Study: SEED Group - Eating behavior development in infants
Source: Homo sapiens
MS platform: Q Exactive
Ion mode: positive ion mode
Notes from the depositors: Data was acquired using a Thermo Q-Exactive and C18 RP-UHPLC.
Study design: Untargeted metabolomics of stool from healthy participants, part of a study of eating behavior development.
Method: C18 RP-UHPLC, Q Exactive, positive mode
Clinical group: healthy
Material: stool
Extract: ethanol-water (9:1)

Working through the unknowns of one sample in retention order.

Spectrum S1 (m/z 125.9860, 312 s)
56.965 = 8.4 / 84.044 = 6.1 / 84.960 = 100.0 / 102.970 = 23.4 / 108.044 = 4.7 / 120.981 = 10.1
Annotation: Likely calcium adduct ion: CaC3H4NO2+. Confidence 0.65.

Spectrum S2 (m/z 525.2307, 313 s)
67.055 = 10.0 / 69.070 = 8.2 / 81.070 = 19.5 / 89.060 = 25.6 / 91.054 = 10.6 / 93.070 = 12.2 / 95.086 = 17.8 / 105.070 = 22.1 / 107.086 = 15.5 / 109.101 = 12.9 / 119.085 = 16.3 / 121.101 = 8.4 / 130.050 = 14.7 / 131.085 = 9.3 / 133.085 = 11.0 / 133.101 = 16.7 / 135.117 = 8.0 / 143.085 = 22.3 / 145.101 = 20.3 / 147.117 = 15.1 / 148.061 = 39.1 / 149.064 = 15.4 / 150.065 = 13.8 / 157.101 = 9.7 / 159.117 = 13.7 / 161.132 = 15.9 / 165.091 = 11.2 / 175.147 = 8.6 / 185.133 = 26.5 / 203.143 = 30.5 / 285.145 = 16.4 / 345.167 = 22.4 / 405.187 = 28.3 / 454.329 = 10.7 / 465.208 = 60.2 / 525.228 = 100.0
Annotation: Likely formula C24H38O11 ([M+Na]+, ion C24H38NaO11+). Confidence 0.74.
Annotated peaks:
  525.228: C24H38NaO11+ (precursor)
  465.208: C22H34NaO9+ (loss of C2H4O2)
  405.187: C20H30NaO7+
  345.167: C18H26NaO5+
  285.145: C16H22NaO3+
  203.143: C14H19O+
  185.133: C14H17+
  175.147: C13H19+
  165.091: C10H13O2+
  161.132: C12H17+
  159.117: C12H15+
  157.101: C12H13+
  147.117: C11H15+
  145.101: C11H13+
  143.085: C11H11+
  135.117: C10H15+
  131.085: C10H11+
  121.101: C9H13+
  119.085: C9H11+
  109.101: C8H13+
  107.086: C8H11+
  105.070: C8H9+
  95.086: C7H11+
  93.070: C7H9+
  91.054: C7H7+
  89.060: C4H9O2+
  81.070: C6H9+
  69.070: C5H9+
  67.055: C5H7+

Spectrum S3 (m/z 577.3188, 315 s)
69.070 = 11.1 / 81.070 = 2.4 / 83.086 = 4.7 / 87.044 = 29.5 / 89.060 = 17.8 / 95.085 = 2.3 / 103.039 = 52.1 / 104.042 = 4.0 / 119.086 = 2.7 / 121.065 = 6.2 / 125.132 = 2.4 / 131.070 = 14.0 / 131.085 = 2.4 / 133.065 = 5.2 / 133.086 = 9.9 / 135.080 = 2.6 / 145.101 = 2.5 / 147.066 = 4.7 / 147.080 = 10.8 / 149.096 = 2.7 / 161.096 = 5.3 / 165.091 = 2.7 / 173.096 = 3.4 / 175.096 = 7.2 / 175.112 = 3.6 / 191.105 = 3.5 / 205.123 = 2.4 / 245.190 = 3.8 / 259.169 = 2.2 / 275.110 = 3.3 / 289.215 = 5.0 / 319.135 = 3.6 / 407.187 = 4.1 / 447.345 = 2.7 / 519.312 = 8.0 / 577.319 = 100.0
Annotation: Ion formula probably C26H50NaO12+. A better scan would help confirm this. Confidence 0.69.
Annotated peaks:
  577.319: C26H50NaO12+ (precursor)
  519.312: C24H48NaO10+ (loss of C2H2O2)
  407.187: C16H32NaO10+
  319.135: C12H24NaO8+
  289.215: C19H29O2+
  275.110: C10H20NaO7+
  259.169: C17H23O2+
  245.190: C17H25O+
  205.123: C13H17O2+
  175.112: C12H15O+
  175.096: C8H15O4+
  173.096: C12H13O+
  165.091: C10H13O2+
  161.096: C11H13O+
  149.096: C10H13O+
  147.080: C10H11O+
  147.066: C6H11O4+
  145.101: C11H13+
  135.080: C9H11O+
  133.065: C9H9O+
  131.085: C10H11+
  131.070: C6H11O3+
  125.132: C9H17+
  121.065: C8H9O+
  119.086: C9H11+
  103.039: C4H7O3+
  95.085: C7H11+
  89.060: C4H9O2+
  87.044: C4H7O2+
  83.086: C6H11+
  81.070: C6H9+
  69.070: C5H9+
Possible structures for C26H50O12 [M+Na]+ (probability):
  CCCCCCCC(=O)OCCOCCOCCOCCOCCOCCOCCOCCOCC(=O)O (0.21)
  CCCCC(CC)C(=O)OCCOCCOCCOCCOCCOCCOCCOCCOCC(=O)O (0.12)
  not listed (0.67)

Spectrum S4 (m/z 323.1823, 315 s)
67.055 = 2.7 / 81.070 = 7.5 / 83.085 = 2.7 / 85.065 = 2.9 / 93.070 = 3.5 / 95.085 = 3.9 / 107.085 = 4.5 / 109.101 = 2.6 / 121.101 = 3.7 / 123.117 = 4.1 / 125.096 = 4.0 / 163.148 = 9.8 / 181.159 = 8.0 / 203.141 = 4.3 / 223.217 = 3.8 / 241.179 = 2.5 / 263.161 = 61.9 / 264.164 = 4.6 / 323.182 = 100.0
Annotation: Likely formula C16H28O5 ([M+Na]+, ion C16H28NaO5+). Confidence 0.76.
Annotated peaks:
  323.182: C16H28NaO5+ (precursor)
  263.161: C14H24NaO3+ (loss of C2H4O2)
  241.179: C14H25O3+ (loss of C2H3NaO2)
  203.141: C12H20NaO+
  181.159: C12H21O+
  163.148: C12H19+
  125.096: C8H13O+
  123.117: C9H15+
  121.101: C9H13+
  109.101: C8H13+
  107.085: C8H11+
  95.085: C7H11+
  93.070: C7H9+
  85.065: C5H9O+
  83.085: C6H11+
  81.070: C6H9+
  67.055: C5H7+

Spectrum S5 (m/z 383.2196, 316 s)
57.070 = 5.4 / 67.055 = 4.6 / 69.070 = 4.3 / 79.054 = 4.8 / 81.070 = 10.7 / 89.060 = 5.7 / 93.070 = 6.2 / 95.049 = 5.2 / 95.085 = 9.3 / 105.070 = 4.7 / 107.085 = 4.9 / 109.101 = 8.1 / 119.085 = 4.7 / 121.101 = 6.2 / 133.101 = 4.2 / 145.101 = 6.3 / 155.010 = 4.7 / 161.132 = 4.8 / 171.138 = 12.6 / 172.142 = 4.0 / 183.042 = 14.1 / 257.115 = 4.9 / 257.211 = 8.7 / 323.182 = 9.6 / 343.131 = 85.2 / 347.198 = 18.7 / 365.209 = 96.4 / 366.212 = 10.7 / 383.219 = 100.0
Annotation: Ion formula probably C22H32NaO4+. A better scan would help confirm this. Confidence 0.69.
Annotated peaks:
  383.219: C22H32NaO4+ (precursor)
  365.209: C22H30NaO3+ (loss of H2O)
  257.211: C15H29O3+
  257.115: C14H18NaO3+
  183.042: C10H8NaO2+
  171.138: C10H19O2+
  161.132: C12H17+
  145.101: C11H13+
  121.101: C9H13+
  119.085: C9H11+
  109.101: C8H13+
  107.085: C8H11+
  105.070: C8H9+
  95.085: C7H11+
  95.049: C6H7O+
  93.070: C7H9+
  81.070: C6H9+
  79.054: C6H7+
  69.070: C5H9+
  67.055: C5H7+
  57.070: C4H9+

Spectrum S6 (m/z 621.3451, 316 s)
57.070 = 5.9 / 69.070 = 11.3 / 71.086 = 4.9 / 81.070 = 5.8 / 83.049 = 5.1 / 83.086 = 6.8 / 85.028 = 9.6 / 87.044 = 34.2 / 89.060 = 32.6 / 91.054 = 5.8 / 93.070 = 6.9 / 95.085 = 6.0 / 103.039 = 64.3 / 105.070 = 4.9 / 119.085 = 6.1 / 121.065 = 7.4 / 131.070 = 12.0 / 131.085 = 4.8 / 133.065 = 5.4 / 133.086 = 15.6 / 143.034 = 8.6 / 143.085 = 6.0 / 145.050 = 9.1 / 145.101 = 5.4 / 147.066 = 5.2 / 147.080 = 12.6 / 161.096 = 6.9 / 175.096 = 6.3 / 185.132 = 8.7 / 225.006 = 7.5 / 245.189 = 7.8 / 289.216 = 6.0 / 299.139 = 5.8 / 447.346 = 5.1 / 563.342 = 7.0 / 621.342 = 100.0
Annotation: Likely formula C28H54O13 ([M+Na]+, ion C28H54NaO13+). A better scan would help confirm this. Confidence 0.87.
Annotated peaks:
  621.342: C28H54NaO13+ (precursor)
  289.216: C19H29O2+
  245.189: C17H25O+
  185.132: C14H17+
  175.096: C8H15O4+
  161.096: C11H13O+
  147.080: C10H11O+
  147.066: C6H11O4+
  145.101: C11H13+
  145.050: C6H9O4+
  143.085: C11H11+
  143.034: C6H7O4+
  133.065: C9H9O+
  131.085: C10H11+
  131.070: C6H11O3+
  121.065: C8H9O+
  119.085: C9H11+
  105.070: C8H9+
  103.039: C4H7O3+
  95.085: C7H11+
  93.070: C7H9+
  91.054: C7H7+
  89.060: C4H9O2+
  87.044: C4H7O2+
  85.028: C4H5O2+
  83.086: C6H11+
  83.049: C5H7O+
  81.070: C6H9+
  71.086: C5H11+
  69.070: C5H9+
  57.070: C4H9+
Possible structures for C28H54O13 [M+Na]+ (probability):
  CCCCCCCC(=O)OCCOCCOCCOCCOCCOCCOCCOCCOCCOCC(=O)O (0.39)
  CCCCC(CC)C(=O)OCCOCCOCCOCCOCCOCCOCCOCCOCCOCC(=O)O (0.06)
  not listed (0.55)

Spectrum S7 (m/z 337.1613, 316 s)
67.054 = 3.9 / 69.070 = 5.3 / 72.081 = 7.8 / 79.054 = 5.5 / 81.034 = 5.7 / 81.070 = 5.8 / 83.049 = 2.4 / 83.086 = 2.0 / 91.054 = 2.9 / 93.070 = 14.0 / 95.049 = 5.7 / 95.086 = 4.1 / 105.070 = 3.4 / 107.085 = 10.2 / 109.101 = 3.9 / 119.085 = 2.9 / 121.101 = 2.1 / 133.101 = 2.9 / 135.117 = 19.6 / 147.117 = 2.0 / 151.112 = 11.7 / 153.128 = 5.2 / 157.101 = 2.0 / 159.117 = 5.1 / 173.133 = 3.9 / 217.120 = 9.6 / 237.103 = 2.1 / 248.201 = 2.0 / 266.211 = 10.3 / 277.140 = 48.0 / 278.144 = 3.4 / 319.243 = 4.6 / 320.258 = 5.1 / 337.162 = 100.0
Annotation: Ion formula probably C16H26NaO6+. Confidence 0.74.
Annotated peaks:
  337.162: C16H26NaO6+ (precursor)
  277.140: C14H22NaO4+ (loss of C2H4O2)
  217.120: C12H18NaO2+
  173.133: C13H17+
  159.117: C12H15+
  157.101: C12H13+
  153.128: C10H17O+
  151.112: C10H15O+
  147.117: C11H15+
  135.117: C10H15+
  121.101: C9H13+
  119.085: C9H11+
  109.101: C8H13+
  107.085: C8H11+
  105.070: C8H9+
  95.086: C7H11+
  95.049: C6H7O+
  93.070: C7H9+
  91.054: C7H7+
  83.086: C6H11+
  83.049: C5H7O+
  81.070: C6H9+
  81.034: C5H5O+
  79.054: C6H7+
  69.070: C5H9+
  67.054: C5H7+
Possible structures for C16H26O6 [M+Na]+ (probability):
  CC(=O)OCC(C)C1CC(OC(C)=O)C(C)C1COC(C)=O (0.23)
  CC(=O)OCC1(C)CCCC(OC(C)=O)C1(C)COC(C)=O (0.11)
  CC(=O)OC1CC(C)(C(C)C)CC(OC(C)=O)C1OC(C)=O (0.08)
  CC(=O)OCC(OC(C)=O)C(C)(C)C(C=C(C)C)OC(C)=O (0.08)
  not listed (0.50)

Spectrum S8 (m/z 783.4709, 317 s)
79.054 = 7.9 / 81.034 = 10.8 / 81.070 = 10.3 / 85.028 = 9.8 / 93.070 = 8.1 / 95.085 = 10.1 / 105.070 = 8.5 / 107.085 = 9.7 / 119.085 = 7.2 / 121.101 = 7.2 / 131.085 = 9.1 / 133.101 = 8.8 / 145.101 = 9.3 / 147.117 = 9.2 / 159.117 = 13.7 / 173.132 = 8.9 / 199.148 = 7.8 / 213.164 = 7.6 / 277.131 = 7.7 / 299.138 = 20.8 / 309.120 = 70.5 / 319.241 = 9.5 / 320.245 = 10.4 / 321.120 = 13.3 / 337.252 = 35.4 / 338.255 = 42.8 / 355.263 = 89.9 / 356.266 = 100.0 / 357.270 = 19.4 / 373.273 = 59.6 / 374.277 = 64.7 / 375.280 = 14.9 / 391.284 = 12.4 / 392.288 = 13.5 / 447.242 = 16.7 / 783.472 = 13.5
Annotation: Ion formula probably C36H72NaO16+. Another ion of the same compound would help confirm this.

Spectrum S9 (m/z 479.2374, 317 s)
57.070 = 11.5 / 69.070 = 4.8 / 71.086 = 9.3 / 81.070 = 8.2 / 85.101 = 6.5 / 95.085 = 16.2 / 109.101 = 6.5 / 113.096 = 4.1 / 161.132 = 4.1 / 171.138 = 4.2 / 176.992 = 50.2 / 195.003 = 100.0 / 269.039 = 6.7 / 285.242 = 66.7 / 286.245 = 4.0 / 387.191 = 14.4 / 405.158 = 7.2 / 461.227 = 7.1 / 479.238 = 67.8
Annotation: Likely formula C20H41O9P ([M+Na]+, ion C20H41NaO9P+). Likely class: Glycerophospholipids. Confidence 0.95.
Annotated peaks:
  479.238: C20H41NaO9P+ (precursor)
  461.227: C20H39NaO8P+ (loss of H2O)
  387.191: C17H33NaO6P+ (loss of C3H8O3)
  285.242: C17H33O3+
  269.039: C6H15NaO8P+
  195.003: C3H9NaO6P+
  176.992: C3H7NaO5P+
  171.138: C10H19O2+
  161.132: C12H17+
  113.096: C7H13O+
  109.101: C8H13+
  95.085: C7H11+
  85.101: C6H13+
  81.070: C6H9+
  71.086: C5H11+
  69.070: C5H9+
  57.070: C4H9+

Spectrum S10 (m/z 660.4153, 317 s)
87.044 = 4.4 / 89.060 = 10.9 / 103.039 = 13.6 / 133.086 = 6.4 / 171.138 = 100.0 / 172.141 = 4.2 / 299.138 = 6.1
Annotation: Likely CCCCCCCC(=O)OCCOCCOCCOCCOCCOCCOCCOCCOCCOCCOCC(=O)O (C30H58O14, [M+NH4]+). Likely class: Carboxylic acids and derivatives. Confidence 0.71.
Annotated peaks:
  171.138: C10H19O2+ (piece *CCOC(=O)CCCCCCC)
  103.039: C4H7O3+ (piece *CCOCC(=O)O)
  89.060: C4H9O2+
  87.044: C4H7O2+
Possible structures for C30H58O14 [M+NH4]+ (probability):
  CCCCCCCC(=O)OCCOCCOCCOCCOCCOCCOCCOCCOCCOCCOCC(=O)O (0.71)
  not listed (0.29)

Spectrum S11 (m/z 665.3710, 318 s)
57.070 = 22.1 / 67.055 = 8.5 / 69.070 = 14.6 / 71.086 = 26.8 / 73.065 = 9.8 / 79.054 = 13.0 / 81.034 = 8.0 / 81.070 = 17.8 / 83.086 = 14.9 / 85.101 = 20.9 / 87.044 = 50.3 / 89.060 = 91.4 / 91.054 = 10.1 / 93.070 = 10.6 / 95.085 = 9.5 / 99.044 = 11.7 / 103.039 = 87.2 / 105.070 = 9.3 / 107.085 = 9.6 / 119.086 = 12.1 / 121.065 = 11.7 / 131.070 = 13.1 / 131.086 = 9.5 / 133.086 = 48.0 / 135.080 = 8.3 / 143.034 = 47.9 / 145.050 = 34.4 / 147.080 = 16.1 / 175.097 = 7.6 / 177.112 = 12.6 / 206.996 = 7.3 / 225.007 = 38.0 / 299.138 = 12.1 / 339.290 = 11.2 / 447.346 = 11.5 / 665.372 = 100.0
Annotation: Likely formula C30H58O14 ([M+Na]+, ion C30H58NaO14+). A better scan would help confirm this. Confidence 0.89.
Annotated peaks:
  665.372: C30H58NaO14+ (precursor)
  339.290: C21H39O3+
  177.112: C8H17O4+
  175.097: C8H15O4+
  147.080: C10H11O+
  145.050: C6H9O4+
  143.034: C6H7O4+
  135.080: C9H11O+
  131.086: C10H11+
  131.070: C6H11O3+
  121.065: C8H9O+
  119.086: C9H11+
  107.085: C8H11+
  105.070: C8H9+
  103.039: C4H7O3+
  99.044: C5H7O2+
  95.085: C7H11+
  93.070: C7H9+
  91.054: C7H7+
  89.060: C4H9O2+
  87.044: C4H7O2+
  85.101: C6H13+
  83.086: C6H11+
  81.070: C6H9+
  81.034: C5H5O+
  79.054: C6H7+
  73.065: C4H9O+
  71.086: C5H11+
  69.070: C5H9+
  67.055: C5H7+
  57.070: C4H9+
Possible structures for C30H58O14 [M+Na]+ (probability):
  CCCCCCCC(=O)OCCOCCOCCOCCOCCOCCOCCOCCOCCOCCOCC(=O)O (0.26)
  CCCCC(CC)C(=O)OCCOCCOCCOCCOCCOCCOCCOCCOCCOCCOCC(=O)O (0.08)
  not listed (0.66)

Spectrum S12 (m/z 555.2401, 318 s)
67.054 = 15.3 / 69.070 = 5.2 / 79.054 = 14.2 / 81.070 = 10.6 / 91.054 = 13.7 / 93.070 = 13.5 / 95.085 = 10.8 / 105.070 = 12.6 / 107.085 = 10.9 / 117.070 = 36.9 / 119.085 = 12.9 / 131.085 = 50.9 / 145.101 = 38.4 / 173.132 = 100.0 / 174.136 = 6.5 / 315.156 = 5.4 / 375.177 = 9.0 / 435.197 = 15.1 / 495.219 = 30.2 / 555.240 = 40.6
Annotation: Likely formula C25H40O12 ([M+Na]+, ion C25H40NaO12+). Another ion of the same compound would help confirm this. Confidence 0.72.
Annotated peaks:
  555.240: C25H40NaO12+ (precursor)
  495.219: C23H36NaO10+ (loss of C2H4O2)
  435.197: C21H32NaO8+
  375.177: C19H28NaO6+
  315.156: C17H24NaO4+
  173.132: C13H17+
  145.101: C11H13+
  131.085: C10H11+
  119.085: C9H11+
  117.070: C9H9+
  107.085: C8H11+
  105.070: C8H9+
  95.085: C7H11+
  93.070: C7H9+
  91.054: C7H7+
  81.070: C6H9+
  79.054: C6H7+
  69.070: C5H9+
  67.054: C5H7+

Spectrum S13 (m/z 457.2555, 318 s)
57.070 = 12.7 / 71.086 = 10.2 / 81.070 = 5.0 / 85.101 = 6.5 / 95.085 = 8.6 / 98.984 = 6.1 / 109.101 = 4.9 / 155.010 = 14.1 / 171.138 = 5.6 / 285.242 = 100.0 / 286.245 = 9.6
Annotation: Tentatively the lipid LPG 14:0 (C20H41O9P, [M+H]+). Confidence 0.67.
Annotated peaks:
  285.242: C17H33O3+
  171.138: C10H19O2+
  155.010: C3H8O5P+
  109.101: C8H13+
  98.984: H4O4P+
  95.085: C7H11+
  85.101: C6H13+
  81.070: C6H9+
  71.086: C5H11+
  57.070: C4H9+

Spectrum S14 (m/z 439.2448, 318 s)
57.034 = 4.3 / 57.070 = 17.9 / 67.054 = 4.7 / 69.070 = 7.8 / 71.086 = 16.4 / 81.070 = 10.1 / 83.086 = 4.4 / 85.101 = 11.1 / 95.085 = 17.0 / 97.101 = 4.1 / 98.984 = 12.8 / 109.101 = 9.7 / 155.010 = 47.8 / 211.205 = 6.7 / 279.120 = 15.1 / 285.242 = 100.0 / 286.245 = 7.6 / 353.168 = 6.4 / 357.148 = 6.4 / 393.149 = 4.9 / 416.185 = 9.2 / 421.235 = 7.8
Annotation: Tentatively the lipid LPG 14:0 (C20H41O9P, [M+H-H2O]+). Confidence 0.66.
Annotated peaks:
  421.235: C20H38O7P+ (loss of H2O)
  285.242: C17H33O3+
  211.205: C14H27O+
  155.010: C3H8O5P+
  109.101: C8H13+
  98.984: H4O4P+
  97.101: C7H13+
  95.085: C7H11+
  85.101: C6H13+
  83.086: C6H11+
  81.070: C6H9+
  71.086: C5H11+
  69.070: C5H9+
  67.054: C5H7+
  57.070: C4H9+
  57.034: C3H5O+

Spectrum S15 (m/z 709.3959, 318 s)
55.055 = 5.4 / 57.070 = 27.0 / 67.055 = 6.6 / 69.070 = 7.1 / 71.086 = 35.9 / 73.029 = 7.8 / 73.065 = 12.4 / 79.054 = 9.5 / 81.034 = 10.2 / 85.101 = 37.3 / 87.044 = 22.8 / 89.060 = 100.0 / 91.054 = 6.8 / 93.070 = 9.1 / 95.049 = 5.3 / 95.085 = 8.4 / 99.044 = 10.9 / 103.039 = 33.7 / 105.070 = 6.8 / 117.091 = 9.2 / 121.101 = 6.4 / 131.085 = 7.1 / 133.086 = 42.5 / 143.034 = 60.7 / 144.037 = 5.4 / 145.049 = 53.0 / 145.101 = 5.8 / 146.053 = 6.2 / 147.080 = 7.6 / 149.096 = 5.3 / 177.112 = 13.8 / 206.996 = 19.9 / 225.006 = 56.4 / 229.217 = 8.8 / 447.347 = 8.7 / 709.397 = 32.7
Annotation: Ion formula probably C32H62NaO15+. Another ion of the same compound would help confirm this. Confidence 0.73.
Annotated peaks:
  709.397: C32H62NaO15+ (precursor)
  229.217: C14H29O2+
  177.112: C8H17O4+
  149.096: C10H13O+
  147.080: C10H11O+
  145.101: C11H13+
  145.049: C6H9O4+
  143.034: C6H7O4+
  131.085: C10H11+
  121.101: C9H13+
  117.091: C6H13O2+
  105.070: C8H9+
  103.039: C4H7O3+
  99.044: C5H7O2+
  95.085: C7H11+
  95.049: C6H7O+
  93.070: C7H9+
  91.054: C7H7+
  89.060: C4H9O2+
  87.044: C4H7O2+
  85.101: C6H13+
  81.034: C5H5O+
  79.054: C6H7+
  73.065: C4H9O+
  73.029: C3H5O2+
  71.086: C5H11+
  69.070: C5H9+
  67.055: C5H7+
  57.070: C4H9+
  55.055: C4H7+

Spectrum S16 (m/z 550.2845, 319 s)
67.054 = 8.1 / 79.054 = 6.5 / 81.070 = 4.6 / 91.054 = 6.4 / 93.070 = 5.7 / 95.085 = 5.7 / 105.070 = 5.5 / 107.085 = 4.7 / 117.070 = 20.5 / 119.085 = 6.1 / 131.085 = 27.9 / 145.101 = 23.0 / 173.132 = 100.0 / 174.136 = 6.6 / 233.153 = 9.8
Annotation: Likely formula C25H40O12 ([M+NH4]+, ion C25H44NO12+). Confidence 0.79.
Annotated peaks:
  233.153: C15H21O2+
  173.132: C13H17+
  145.101: C11H13+
  131.085: C10H11+
  119.085: C9H11+
  117.070: C9H9+
  107.085: C8H11+
  105.070: C8H9+
  95.085: C7H11+
  93.070: C7H9+
  91.054: C7H7+
  81.070: C6H9+
  79.054: C6H7+
  67.054: C5H7+
